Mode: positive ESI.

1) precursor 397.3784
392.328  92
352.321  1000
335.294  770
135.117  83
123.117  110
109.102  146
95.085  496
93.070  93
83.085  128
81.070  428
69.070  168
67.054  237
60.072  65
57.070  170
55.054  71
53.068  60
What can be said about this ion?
Formula candidates: C24H49N2O2+ (77% of fragment height). Top candidate: [M+H]+ of C24H48N2O2. Under C24H49N2O2+: peaks explained: 352.321 C22H42NO2+, 135.117 C10H15+, 123.117 C9H15+, 109.102 C8H13+, 95.085 C7H11+, 93.070 C7H9+, 83.085 C6H11+, 81.070 C6H9+, 69.070 C5H9+, 67.054 C5H7+, 57.070 C4H9+, 55.054 C4H7+. Neutral losses: C2H7N to 352.321. tR 8.3 min.

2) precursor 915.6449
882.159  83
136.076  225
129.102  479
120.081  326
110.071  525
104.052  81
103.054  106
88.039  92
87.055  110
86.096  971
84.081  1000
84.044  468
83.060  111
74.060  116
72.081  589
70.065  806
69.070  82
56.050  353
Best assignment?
By mass alone: 136.076 C8H10NO+, 129.102 C6H13N2O+, 120.081 C8H10N+, 110.071 C5H8N3+, 103.054 C8H7+, 88.039 C3H6NO2+, 87.055 C3H7N2O+, 86.096 C5H12N+, 84.081 C5H10N+, 84.044 C4H6NO+, 83.060 C4H7N2+, 74.060 C3H8NO+, 72.081 C4H10N+, 70.065 C4H8N+, 69.070 C5H9+, 56.050 C3H6N+. Possible markers: 136.076 (tyrosine immonium), 120.081 (phenylalanine immonium), 110.071 (histidine immonium). tR 5.3 min.

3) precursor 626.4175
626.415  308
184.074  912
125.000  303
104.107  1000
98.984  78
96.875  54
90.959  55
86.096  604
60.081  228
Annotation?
Likely the lipid LPC 26:5 (C34H60NO7P, [M+H]+). Estimated probability 0.73. tR 8.4 min.
Peaks: 626.415 C34H61NO7P+ (precursor) | 184.074 C5H15NO4P+ | 125.000 C2H6O4P+ | 104.107 C5H14NO+ | 98.984 H4O4P+ | 86.096 C5H12N+ | 60.081 C3H10N+

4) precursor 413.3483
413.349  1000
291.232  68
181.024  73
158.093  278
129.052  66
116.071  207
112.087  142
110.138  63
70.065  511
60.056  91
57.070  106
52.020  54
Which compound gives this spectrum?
Tentatively C16:0 N-Acyl Arginine, CCCCCCCCCCCCCCCC(=O)NC(CCCN=C(N)N)C(=O)O or a related isomer (C22H44N4O3, [M+H]+). Estimated probability 0.66. tR 6.7 min.
Candidates for C22H44N4O3 [M+H]+, with the chance of each: C16:0 N-Acyl Arginine, CCCCCCCCCCCCCCCC(=O)NC(CCCN=C(N)N)C(=O)O: 0.25 | CCCCCCCCCCCCCCCC(=O)N(CCCC(N)C(=O)O)C(=N)N: 0.12 | CCCCCCCCCCCCCCCC(=O)OC(=O)C(N)CCCN=C(N)N: 0.03 | something else: 0.60
Peaks: 413.349 C22H45N4O3+ (precursor) | 291.232 C19H31O2+ | 158.093 C6H12N3O2+ | 116.071 C5H10NO2+ | 112.087 C5H10N3+ | 70.065 C4H8N+ | 57.070 C4H9+

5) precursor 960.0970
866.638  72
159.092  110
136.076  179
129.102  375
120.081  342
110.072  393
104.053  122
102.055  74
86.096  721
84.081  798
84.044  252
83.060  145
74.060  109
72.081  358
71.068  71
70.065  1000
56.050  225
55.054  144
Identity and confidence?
By mass alone: 159.092 C10H11N2+, 136.076 C8H10NO+, 129.102 C6H13N2O+, 120.081 C8H10N+, 110.072 C5H8N3+, 102.055 C4H8NO2+, 86.096 C5H12N+, 84.081 C5H10N+, 84.044 C4H6NO+, 83.060 C4H7N2+, 74.060 C3H8NO+, 72.081 C4H10N+, 70.065 C4H8N+, 56.050 C3H6N+, 55.054 C4H7+. Possible markers: 136.076 (tyrosine immonium), 120.081 (phenylalanine immonium), 110.072 (histidine immonium). tR 5.2 min.

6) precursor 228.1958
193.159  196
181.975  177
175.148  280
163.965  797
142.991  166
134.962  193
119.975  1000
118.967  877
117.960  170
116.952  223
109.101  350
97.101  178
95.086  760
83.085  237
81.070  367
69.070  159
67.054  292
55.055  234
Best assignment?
Composition C13H26NO2+; not identified further. Much of the strong signal is not assigned to this ion. tR 6.0 min.

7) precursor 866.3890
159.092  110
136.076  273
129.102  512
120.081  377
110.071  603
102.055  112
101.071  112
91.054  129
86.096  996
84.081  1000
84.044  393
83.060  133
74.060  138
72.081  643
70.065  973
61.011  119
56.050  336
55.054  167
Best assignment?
By mass alone: 159.092 C10H11N2+, 136.076 C8H10NO+, 129.102 C6H13N2O+, 120.081 C8H10N+, 110.071 C5H8N3+, 102.055 C4H8NO2+, 101.071 C4H9N2O+, 91.054 C7H7+, 86.096 C5H12N+, 84.081 C5H10N+, 84.044 C4H6NO+, 83.060 C4H7N2+, 74.060 C3H8NO+, 72.081 C4H10N+, 70.065 C4H8N+, 56.050 C3H6N+, 55.054 C4H7+. Possible markers: 136.076 (tyrosine immonium), 120.081 (phenylalanine immonium), 110.071 (histidine immonium). tR 5.3 min.

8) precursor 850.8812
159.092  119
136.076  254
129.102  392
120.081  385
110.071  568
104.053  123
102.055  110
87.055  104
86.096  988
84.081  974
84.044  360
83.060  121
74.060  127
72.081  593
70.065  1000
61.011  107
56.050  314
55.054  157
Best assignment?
By mass alone: 159.092 C10H11N2+, 136.076 C8H10NO+, 129.102 C6H13N2O+, 120.081 C8H10N+, 110.071 C5H8N3+, 102.055 C4H8NO2+, 87.055 C3H7N2O+, 86.096 C5H12N+, 84.081 C5H10N+, 84.044 C4H6NO+, 83.060 C4H7N2+, 74.060 C3H8NO+, 72.081 C4H10N+, 70.065 C4H8N+, 56.050 C3H6N+, 55.054 C4H7+. Possible markers: 136.076 (tyrosine immonium), 120.081 (phenylalanine immonium), 110.071 (histidine immonium). tR 5.3 min.

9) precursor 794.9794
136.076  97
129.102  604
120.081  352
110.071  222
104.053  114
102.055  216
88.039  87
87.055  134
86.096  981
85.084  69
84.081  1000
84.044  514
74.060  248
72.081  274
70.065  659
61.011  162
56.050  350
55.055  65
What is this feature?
By mass alone: 136.076 C8H10NO+, 129.102 C6H13N2O+, 120.081 C8H10N+, 110.071 C5H8N3+, 102.055 C4H8NO2+, 88.039 C3H6NO2+, 87.055 C3H7N2O+, 86.096 C5H12N+, 84.081 C5H10N+, 84.044 C4H6NO+, 74.060 C3H8NO+, 72.081 C4H10N+, 70.065 C4H8N+, 56.050 C3H6N+, 55.055 C4H7+. Possible markers: 120.081 (phenylalanine immonium), 110.071 (histidine immonium), 86.096 (leucine or isoleucine immonium). tR 5.3 min.

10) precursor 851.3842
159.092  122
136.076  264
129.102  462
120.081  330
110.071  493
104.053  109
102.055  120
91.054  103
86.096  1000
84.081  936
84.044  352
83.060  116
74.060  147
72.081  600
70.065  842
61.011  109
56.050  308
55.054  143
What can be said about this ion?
By mass alone: 159.092 C10H11N2+, 136.076 C8H10NO+, 129.102 C6H13N2O+, 120.081 C8H10N+, 110.071 C5H8N3+, 102.055 C4H8NO2+, 91.054 C7H7+, 86.096 C5H12N+, 84.081 C5H10N+, 84.044 C4H6NO+, 83.060 C4H7N2+, 74.060 C3H8NO+, 72.081 C4H10N+, 70.065 C4H8N+, 56.050 C3H6N+, 55.054 C4H7+. Possible markers: 136.076 (tyrosine immonium), 120.081 (phenylalanine immonium), 110.071 (histidine immonium). tR 5.2 min.

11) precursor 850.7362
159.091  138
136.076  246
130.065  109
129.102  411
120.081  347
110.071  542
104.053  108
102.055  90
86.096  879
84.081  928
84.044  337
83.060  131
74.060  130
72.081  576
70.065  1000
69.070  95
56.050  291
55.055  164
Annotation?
By mass alone: 159.091 C10H11N2+, 136.076 C8H10NO+, 130.065 C9H8N+, 129.102 C6H13N2O+, 120.081 C8H10N+, 110.071 C5H8N3+, 102.055 C4H8NO2+, 86.096 C5H12N+, 84.081 C5H10N+, 84.044 C4H6NO+, 83.060 C4H7N2+, 74.060 C3H8NO+, 72.081 C4H10N+, 70.065 C4H8N+, 69.070 C5H9+, 56.050 C3H6N+, 55.055 C4H7+. Possible markers: 136.076 (tyrosine immonium), 120.081 (phenylalanine immonium), 110.071 (histidine immonium). tR 5.2 min.

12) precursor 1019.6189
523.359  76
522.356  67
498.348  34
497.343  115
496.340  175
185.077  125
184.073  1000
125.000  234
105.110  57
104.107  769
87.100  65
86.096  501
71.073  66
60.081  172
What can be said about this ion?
By mass alone: 104.107 C5H14NO+, 86.096 C5H12N+, 60.081 C3H10N+. Possible markers: 104.107 (choline). tR 7.6 min.

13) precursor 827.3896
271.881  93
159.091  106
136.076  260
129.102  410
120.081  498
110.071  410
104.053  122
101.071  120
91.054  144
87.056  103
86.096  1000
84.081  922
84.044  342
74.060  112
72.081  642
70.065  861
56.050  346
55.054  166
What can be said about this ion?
By mass alone: 159.091 C10H11N2+, 136.076 C8H10NO+, 129.102 C6H13N2O+, 120.081 C8H10N+, 110.071 C5H8N3+, 101.071 C4H9N2O+, 91.054 C7H7+, 87.056 C3H7N2O+, 86.096 C5H12N+, 84.081 C5H10N+, 84.044 C4H6NO+, 74.060 C3H8NO+, 72.081 C4H10N+, 70.065 C4H8N+, 56.050 C3H6N+, 55.054 C4H7+. Possible markers: 136.076 (tyrosine immonium), 120.081 (phenylalanine immonium), 110.071 (histidine immonium). tR 5.2 min.

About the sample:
Species: Mus musculus
Acquired on: Q Exactive
Study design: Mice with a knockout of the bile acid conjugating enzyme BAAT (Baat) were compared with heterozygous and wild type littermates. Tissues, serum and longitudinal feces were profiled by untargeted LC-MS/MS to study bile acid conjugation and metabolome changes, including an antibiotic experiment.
Sample metadata: extract: 70% methanol; material: ileum
Data set: BAAT knockout mouse metabolome
